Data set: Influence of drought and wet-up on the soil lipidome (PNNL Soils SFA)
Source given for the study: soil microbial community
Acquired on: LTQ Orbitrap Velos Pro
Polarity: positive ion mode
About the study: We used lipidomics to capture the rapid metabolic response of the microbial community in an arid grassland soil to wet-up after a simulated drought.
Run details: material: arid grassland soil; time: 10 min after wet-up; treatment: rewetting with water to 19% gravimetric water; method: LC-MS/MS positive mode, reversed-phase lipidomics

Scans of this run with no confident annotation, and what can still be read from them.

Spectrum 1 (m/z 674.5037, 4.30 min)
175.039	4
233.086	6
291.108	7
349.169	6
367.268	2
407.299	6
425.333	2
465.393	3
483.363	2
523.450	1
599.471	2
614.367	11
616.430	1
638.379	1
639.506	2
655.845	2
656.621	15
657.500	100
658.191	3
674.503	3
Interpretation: Ion formula C33H72NO12+; adduct and structure open. A better scan would help confirm this.

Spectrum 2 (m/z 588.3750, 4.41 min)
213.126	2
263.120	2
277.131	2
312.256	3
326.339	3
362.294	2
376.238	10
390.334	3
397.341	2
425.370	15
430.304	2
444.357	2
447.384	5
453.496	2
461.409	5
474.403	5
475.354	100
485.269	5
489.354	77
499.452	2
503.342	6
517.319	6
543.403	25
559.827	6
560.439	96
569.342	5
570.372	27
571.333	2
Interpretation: Best ion formula, uncertain: C31H50N5O6+. A better scan would help confirm this.
Fragment ions: 376.238 C26H32O2+•; 475.354 C28H47N2O4+

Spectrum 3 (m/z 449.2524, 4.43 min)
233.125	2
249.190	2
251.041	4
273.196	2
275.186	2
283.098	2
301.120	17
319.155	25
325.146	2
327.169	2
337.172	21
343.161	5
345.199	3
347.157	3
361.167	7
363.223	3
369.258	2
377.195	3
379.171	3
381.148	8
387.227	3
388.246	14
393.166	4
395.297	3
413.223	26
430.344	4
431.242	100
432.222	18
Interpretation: Likely formula C25H36O7 ([M+H]+, ion C25H37O7+). A better scan would help confirm this.
Fragment ions: 319.155 C18H23O5+; 431.242 C25H35O6+ (H2O lost)

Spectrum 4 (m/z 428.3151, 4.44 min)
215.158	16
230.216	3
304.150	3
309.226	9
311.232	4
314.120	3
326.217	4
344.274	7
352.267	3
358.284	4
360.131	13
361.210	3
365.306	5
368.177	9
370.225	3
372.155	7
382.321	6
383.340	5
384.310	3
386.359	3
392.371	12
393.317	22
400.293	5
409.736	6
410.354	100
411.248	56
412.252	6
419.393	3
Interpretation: Best ion formula, uncertain: C27H42NO3+. A better scan would help confirm this. Much of the strong signal is not assigned to this ion.

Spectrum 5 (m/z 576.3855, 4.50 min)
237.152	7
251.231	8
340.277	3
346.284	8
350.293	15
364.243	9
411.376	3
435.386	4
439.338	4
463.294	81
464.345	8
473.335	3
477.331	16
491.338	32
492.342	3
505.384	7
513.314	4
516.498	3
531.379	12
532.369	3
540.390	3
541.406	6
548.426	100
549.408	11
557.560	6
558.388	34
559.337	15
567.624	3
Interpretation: Best ion formula, uncertain: C29H50N7O5+. A better scan would help confirm this.

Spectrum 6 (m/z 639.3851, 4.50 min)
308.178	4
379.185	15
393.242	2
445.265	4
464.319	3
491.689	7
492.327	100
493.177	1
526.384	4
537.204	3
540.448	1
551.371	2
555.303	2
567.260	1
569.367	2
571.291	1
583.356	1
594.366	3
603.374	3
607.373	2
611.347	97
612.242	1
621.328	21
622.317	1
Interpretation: Best ion formula, uncertain: C34H51N6O6+. A better scan would help confirm this. Much of the strong signal is not assigned to this ion.

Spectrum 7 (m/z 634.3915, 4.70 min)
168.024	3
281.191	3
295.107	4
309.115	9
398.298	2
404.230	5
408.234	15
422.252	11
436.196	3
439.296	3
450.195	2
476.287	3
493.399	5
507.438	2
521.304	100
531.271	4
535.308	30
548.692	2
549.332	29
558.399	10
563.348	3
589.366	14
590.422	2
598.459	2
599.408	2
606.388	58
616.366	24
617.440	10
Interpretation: Best ion formula, uncertain: C31H52N7O7+. A better scan would help confirm this.

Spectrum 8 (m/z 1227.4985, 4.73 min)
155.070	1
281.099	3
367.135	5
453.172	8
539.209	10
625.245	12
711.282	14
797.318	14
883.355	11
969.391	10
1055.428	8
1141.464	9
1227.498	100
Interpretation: Best ion formula, uncertain: C56H84NaO28+. Another ion of the same compound would help confirm this.
Fragment ions: 155.070 C8H11O3+; 281.099 C12H18NaO6+; 367.135 C16H24NaO8+; 453.172 C20H30NaO10+; 1227.498 C56H84NaO28+ (precursor)

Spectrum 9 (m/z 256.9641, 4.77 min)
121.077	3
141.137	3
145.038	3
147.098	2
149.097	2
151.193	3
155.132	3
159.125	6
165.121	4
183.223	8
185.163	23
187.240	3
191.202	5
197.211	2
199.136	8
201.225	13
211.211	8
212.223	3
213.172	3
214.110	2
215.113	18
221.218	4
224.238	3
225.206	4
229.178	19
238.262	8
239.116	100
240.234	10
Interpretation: Reads as inorganic or metal-containing ion. A better scan would help confirm this.

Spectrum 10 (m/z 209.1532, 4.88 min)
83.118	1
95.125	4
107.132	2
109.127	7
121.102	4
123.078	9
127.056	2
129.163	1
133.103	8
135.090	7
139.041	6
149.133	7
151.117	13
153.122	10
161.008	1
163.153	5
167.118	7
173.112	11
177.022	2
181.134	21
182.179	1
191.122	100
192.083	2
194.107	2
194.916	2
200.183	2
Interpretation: Best ion formula, uncertain: C13H21O2+. The call may need more than this one scan. Much of the strong signal is not assigned to this ion.

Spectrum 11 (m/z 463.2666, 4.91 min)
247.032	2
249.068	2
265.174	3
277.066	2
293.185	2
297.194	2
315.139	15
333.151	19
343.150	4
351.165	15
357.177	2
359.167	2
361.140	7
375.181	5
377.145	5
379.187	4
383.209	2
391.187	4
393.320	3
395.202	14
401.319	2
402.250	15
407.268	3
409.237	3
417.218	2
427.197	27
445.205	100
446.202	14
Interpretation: Ion formula C26H39O7+; adduct and structure open. A better scan would help confirm this. Much of the strong signal is not assigned to this ion.

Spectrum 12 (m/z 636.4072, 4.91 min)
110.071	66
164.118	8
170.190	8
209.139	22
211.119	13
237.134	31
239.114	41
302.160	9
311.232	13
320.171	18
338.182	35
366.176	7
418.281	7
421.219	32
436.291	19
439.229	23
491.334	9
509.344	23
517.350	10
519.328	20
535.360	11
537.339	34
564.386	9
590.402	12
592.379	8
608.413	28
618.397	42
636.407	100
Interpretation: Likely formula C31H53N7O7 ([M+H]+, ion C31H54N7O7+).
Fragment ions: 110.071 C5H8N3+; 164.118 C9H14N3+; 170.190 C11H24N+; 209.139 C10H17N4O+; 211.119 C9H15N4O2+; 237.134 C11H17N4O2+; 239.114 C10H15N4O3+; 311.232 C17H31N2O3+; 320.171 C15H22N5O3+; 338.182 C15H24N5O4+; 366.176 C16H24N5O5+; 436.291 C22H38N5O4+; 439.229 C19H31N6O6+; 517.350 C27H45N6O4+; 519.328 C26H43N6O5+; 535.360 C27H47N6O5+; 537.339 C26H45N6O6+ (C5H9NO lost); 564.386 C28H50N7O5+ (C3H4O2 lost); 590.402 C30H52N7O5+ (CH2O2 lost); 592.379 C29H50N7O6+ (C2H4O lost); 608.413 C30H54N7O6+ (CO lost); 618.397 C31H52N7O6+ (H2O lost); 636.407 C31H54N7O7+ (precursor)

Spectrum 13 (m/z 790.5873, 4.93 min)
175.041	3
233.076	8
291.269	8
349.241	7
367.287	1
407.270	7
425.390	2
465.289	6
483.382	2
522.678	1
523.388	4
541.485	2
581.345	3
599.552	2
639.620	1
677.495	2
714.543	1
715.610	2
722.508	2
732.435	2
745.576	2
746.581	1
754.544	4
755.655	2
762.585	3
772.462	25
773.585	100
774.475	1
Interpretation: Ion formula C39H84NO14+; adduct and structure open. A better scan would help confirm this.

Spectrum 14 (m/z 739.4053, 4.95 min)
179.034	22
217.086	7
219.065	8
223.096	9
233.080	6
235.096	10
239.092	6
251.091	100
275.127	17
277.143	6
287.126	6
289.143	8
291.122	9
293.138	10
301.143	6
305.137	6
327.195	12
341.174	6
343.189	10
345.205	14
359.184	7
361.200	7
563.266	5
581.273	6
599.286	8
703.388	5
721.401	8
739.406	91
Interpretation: Best ion formula, uncertain: C43H55N4O7+. Another ion of the same compound would help confirm this.
Fragment ions: 217.086 C13H13O3+; 233.080 C13H13O4+; 287.126 C17H19O4+; 305.137 C17H21O5+; 327.195 C21H27O3+; 359.184 C21H27O5+; 563.266 C34H35N4O4+; 581.273 C34H37N4O5+; 599.286 C34H39N4O6+; 739.406 C43H55N4O7+ (precursor)

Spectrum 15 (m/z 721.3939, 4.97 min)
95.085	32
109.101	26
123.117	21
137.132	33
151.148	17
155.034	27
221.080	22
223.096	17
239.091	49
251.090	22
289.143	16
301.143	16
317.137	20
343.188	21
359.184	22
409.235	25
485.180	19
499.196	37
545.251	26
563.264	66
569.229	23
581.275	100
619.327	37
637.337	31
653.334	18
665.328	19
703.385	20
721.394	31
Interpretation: Best ion formula, uncertain: C43H53N4O6+. A better scan would help confirm this.
Fragment ions: 95.085 C7H11+; 109.101 C8H13+; 123.117 C9H15+; 137.132 C10H17+; 151.148 C11H19+; 155.034 C7H7O4+; 221.080 C12H13O4+; 223.096 C12H15O4+; 251.090 C13H15O5+; 317.137 C18H21O5+; 359.184 C21H27O5+; 409.235 C26H33O4+; 485.180 C27H25N4O5+; 499.196 C28H27N4O5+; 563.264 C34H35N4O4+; 581.275 C34H37N4O5+; 619.327 C38H43N4O4+; 637.337 C38H45N4O5+ (C5H8O lost); 703.385 C43H51N4O5+ (H2O lost); 721.394 C43H53N4O6+ (precursor)

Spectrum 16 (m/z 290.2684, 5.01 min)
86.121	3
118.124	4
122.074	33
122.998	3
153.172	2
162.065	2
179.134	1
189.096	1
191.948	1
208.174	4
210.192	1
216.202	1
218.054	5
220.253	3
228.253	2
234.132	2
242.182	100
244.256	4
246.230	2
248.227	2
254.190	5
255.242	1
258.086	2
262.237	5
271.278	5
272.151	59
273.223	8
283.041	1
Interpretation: Best ion formula, uncertain: C16H36NO3+. Much of the strong signal is not assigned to this ion.

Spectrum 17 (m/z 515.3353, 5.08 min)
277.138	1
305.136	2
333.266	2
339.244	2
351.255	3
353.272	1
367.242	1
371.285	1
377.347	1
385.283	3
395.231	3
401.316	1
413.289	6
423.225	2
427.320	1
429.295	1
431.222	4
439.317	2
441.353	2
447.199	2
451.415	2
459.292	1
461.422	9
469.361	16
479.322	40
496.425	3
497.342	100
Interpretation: Best ion formula, uncertain: C31H47O6+. Much of the strong signal is not assigned to this ion.

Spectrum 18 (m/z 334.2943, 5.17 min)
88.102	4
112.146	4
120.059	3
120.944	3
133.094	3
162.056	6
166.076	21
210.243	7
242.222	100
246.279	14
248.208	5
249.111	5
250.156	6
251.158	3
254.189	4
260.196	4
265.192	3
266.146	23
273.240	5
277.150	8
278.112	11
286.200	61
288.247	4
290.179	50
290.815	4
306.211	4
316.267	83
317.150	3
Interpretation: Best ion formula, uncertain: C18H40NO4+. A better scan would help confirm this.

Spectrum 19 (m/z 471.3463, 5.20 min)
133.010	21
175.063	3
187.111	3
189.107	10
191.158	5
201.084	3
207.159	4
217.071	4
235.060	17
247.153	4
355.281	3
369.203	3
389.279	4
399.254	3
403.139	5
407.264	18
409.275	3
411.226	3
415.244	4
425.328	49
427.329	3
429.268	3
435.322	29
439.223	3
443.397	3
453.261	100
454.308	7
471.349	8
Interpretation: Best ion formula, uncertain: C30H47O4+. A better scan would help confirm this. Much of the strong signal is not assigned to this ion.
